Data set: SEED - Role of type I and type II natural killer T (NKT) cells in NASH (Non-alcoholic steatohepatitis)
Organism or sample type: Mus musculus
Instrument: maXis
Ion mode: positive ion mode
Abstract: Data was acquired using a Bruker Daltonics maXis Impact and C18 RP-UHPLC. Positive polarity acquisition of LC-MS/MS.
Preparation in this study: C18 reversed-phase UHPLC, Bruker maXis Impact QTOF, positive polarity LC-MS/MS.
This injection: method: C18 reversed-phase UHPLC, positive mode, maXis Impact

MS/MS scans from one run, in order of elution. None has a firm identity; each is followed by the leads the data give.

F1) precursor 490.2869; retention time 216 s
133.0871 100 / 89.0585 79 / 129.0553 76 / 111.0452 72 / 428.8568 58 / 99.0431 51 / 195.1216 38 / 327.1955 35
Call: The ion is C20H44NO12+. This scan alone may not settle the call.

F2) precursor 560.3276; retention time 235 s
133.0862 100 C6H13O3+ / 543.3022 58 C24H47O13+ (loss of NH3) / 89.0603 55 C4H9O2+ / 155.0706 47 C8H11O3+ / 177.1126 33 / 111.0444 28 C6H7O2+ / 87.0443 24 C4H7O2+ / 99.0449 21 C5H7O2+ / 305.1604 18 C14H25O7+ / 125.0595 17 C7H9O2+ / 544.3048 16 / 199.0972 12 C10H15O4+ / 261.1339 12 C12H21O6+ / 129.0542 11 C6H9O3+ / 175.0960 11 C8H15O4+ / 131.0706 10 C6H11O3+ / 243.1231 10 C12H19O5+ / 173.0818 10 C8H13O4+
Call: Ion C24H50NO13+, likely [M+NH4]+ of C24H46O13; structure open. (p = 0.79)

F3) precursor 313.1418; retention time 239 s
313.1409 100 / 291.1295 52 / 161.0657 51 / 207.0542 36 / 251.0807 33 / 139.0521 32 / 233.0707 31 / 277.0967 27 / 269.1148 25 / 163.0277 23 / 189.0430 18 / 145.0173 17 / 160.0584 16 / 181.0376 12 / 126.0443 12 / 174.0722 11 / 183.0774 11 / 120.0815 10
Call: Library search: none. Formula: undetermined. Fragments with one fitting formula: 120.0815 C8H10N+. Possible markers: 120.0815 (phenylalanine immonium).

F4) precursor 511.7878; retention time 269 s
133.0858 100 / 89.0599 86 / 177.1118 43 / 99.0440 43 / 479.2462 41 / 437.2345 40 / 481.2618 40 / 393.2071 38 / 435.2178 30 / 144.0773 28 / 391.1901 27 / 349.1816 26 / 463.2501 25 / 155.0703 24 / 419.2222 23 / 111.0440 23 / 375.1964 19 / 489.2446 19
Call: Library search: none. Formula: undetermined. Fragments with one fitting formula: 155.0703 C8H11O3+, 144.0773 C5H10N3O2+, 133.0858 C6H13O3+, 111.0440 C6H7O2+, 99.0440 C5H7O2+, 89.0599 C4H9O2+. Possible markers: 133.0858 (polyethylene glycol unit), 89.0599 (polyethylene glycol unit).

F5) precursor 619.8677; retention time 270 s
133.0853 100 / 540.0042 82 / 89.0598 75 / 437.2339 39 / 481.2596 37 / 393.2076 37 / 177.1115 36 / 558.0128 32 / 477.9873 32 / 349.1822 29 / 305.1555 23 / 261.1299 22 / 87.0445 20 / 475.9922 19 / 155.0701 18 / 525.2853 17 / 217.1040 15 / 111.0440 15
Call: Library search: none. Formula: undetermined. Fragments with one fitting formula: 155.0701 C8H11O3+, 111.0440 C6H7O2+, 89.0598 C4H9O2+, 87.0445 C4H7O2+. Possible markers: 89.0598 (polyethylene glycol unit).

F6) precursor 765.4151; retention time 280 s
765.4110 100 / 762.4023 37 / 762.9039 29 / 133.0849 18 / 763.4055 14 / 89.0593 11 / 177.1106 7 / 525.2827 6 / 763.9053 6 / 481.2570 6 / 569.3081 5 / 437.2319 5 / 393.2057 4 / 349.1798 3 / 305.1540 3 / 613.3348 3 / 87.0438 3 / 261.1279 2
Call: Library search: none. Formula: undetermined. Fragments with one fitting formula: 89.0593 C4H9O2+, 87.0438 C4H7O2+. Possible markers: 89.0593 (polyethylene glycol unit).

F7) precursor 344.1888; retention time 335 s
239.1460 100 C14H23OS+ (loss of C3H7NO3) / 222.1851 42 C14H24NO+ (loss of C3H6O3S) / 240.1500 15 / 240.1939 12 / 155.1426 11 C10H19O+ (loss of C7H11NO3S) / 139.0215 11 C7H7OS+ / 241.1415 9 / 344.1914 8 C17H30NO4S+ precursor / 258.1504 6 / 95.0862 6 C7H11+ / 237.1325 5 / 81.0717 4 / 110.0611 4 C6H8NO+ / 88.0374 4 / 298.1906 4 / 135.1169 4 / 284.1720 4 / 99.0273 4
Call: Ion formula probably C17H30NO4S+. (p = 0.57)

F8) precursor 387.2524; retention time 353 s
369.2416 100 / 311.2021 64 C21H27O2+ (loss of C3H8O2) / 183.1172 45 C14H15+ / 173.0960 45 C12H13O+ / 210.1397 37 C16H18+• / 229.1073 30 / 155.0852 23 C12H11+ / 351.2333 22 C24H31O2+ (loss of 2 H2O) / 169.1023 19 C13H13+ / 370.2469 19 / 293.1910 18 C21H25O+ (loss of C3H10O3) / 195.1168 18 C15H15+ (loss of C9H20O4) / 197.1324 17 C15H17+ (loss of C9H18O4) / 312.2039 16 / 211.1460 16 / 159.1162 16 C12H15+ / 230.1152 15 / 231.1214 15
Call: The ion is C24H35O4+. Class: Steroids and steroid derivatives. (p = 1.00).
Ranked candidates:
- 12alpha-hydroxy-3-oxochola-4,6-dien-24-oate, CC(CCC(=O)O)C1CCC2C3C=CC4=CC(=O)CCC4(C)C3CC(O)C12C as [M+H]+: 30%
- 7alpha,12alpha-dihydroxy-3-oxochol-4-en-24-oate, CC(CCC(=O)O)C1CCC2C3C(O)CC4=CC(=O)CCC4(C)C3CC(O)C12C as [M+H-H2O]+: 5%
- not listed: 65%

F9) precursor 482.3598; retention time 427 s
104.1076 100 C5H14NO+ / 184.0739 85 C5H15NO4P+ / 482.3590 46 C24H53NO6P+ precursor / 125.0000 34 C2H6O4P+ / 86.0972 25 C5H12N+ / 480.3498 18 / 105.1118 8 / 240.0936 7 / 185.0766 6 / 181.0263 5 C5H10O5P+
Call: Probably LPC O-16:0, C24H52NO6P, as [M+H]+. (p = 0.75)

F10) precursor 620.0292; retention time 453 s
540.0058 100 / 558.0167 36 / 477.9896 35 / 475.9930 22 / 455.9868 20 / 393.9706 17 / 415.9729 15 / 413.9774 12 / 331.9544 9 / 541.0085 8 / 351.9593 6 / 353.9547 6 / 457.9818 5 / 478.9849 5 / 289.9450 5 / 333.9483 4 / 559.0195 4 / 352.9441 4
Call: Likely inorganic or metal-containing ion. (p = 0.80)

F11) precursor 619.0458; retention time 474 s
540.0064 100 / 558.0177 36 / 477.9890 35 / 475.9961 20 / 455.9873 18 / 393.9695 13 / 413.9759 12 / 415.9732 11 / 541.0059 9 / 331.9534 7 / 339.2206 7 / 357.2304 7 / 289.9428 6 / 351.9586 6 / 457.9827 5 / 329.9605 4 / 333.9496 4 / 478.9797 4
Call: Likely inorganic or metal-containing ion. (p = 0.80)

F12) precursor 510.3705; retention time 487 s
142.0267 100 C2H9NO4P+ / 369.3506 64 / 147.1168 44 C11H15+ / 161.1339 30 / 370.3571 29 / 149.1341 22 / 135.1173 20 C10H15+ / 175.1479 17 C13H19+ / 109.1007 14 C8H13+ / 123.1141 13 / 189.1655 12 / 95.0862 11 C7H11+ / 121.1031 11 / 287.2793 10 / 193.1966 9 / 215.1791 9 C16H23+ / 162.1359 8 / 148.1203 8
Call: Likely CC(C)CCCC(C)C1CCC2C3CC=C4CC(OP(=O)(O)OCCN)CCC4(C)C3CCC12C or a close isomer (C29H52NO4P, [M+H]+). Class: Steroids and steroid derivatives. (p = 0.74).
Ranked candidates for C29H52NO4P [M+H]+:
- CC(C)CCCC(C)C1CCC2C3CC=C4CC(OP(=O)(O)OCCN)CCC4(C)C3CCC12C: 34%
- not listed: 66%

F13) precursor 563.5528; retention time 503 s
282.2789 100 C18H36NO+ / 265.2533 18 C18H33O+ / 283.2833 15 / 247.2439 15 / 128.1070 12 C7H14NO+ / 97.1003 8 C7H13+ / 149.1329 8 C11H17+ / 248.2437 7 / 114.0909 6 C6H12NO+ / 95.0863 6 C7H11+ / 163.1504 5 / 83.0849 5 C6H11+ / 100.0767 5 C5H10NO+ / 109.1004 4 C8H13+ / 561.3792 4 / 111.0850 4 / 198.1885 4 / 139.1123 4 C9H15O+
Call: Ion formula probably C36H71N2O2+. This ion alone may not settle the call. (p = 0.68)

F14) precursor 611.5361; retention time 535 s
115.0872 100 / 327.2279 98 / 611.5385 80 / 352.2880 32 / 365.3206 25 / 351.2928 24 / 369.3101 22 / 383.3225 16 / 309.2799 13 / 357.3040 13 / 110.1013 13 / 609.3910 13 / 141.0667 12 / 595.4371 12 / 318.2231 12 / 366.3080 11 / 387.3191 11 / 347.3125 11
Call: [M+H]+ of C36H70N2O5; a weak lead is CCCCCCCCCCCCCC(=O)OC(CCCCCCCC)CCCCCCCC(=O)NC(CCCN)C(=O)O or something close to it.

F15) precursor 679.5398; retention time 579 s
538.5200 100 C34H68NO3+ (loss of C2H8NO4P) / 539.5245 39 / 326.3064 13 C20H40NO2+ / 520.5078 6 C34H66NO2+ (loss of C2H10NO5P) / 540.5264 5 / 327.3088 3 / 308.2964 2 / 521.5126 2
Call: A weak lead: PE-Cer 34:0;O3, C36H75N2O7P, [M+H]+. (p = 0.63)

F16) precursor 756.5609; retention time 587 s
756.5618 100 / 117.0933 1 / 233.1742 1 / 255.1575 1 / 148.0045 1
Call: The ion is C40H79NNaO10+. This ion alone may not settle the call.

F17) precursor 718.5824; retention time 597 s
538.5214 100 C34H68NO3+ (loss of C6H12O6) / 556.5283 52 / 539.5241 40 / 557.5345 26 / 520.5095 24 C34H66NO2+ (loss of C6H14O7) / 284.2947 20 C18H38NO+ / 282.2812 16 / 300.2903 12 C18H38NO2+ / 254.2473 9 C16H32NO+ / 540.5278 8 / 521.5126 8 / 266.2860 8 / 318.3019 8 C18H40NO3+ / 302.3067 7 C18H40NO2+ / 264.2641 6 / 285.3046 5 / 256.2606 4 / 558.5355 4
Call: Ion C40H80NO9+, likely [M+H]+ of C40H79NO9; structure open. Class: Fatty Acyls. (p = 0.90)

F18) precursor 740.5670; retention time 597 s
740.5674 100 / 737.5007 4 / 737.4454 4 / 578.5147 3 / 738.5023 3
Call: The ion is C40H79NNaO9+. This ion alone may not settle the call.

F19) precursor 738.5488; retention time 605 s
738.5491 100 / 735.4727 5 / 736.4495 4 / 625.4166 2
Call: The ion is C40H77NNaO9+. This ion alone may not settle the call.

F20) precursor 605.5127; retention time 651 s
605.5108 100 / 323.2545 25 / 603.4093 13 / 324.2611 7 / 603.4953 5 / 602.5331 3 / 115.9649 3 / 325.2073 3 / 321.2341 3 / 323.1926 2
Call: The ion is C36H70NaO5+. This ion alone may not settle the call.
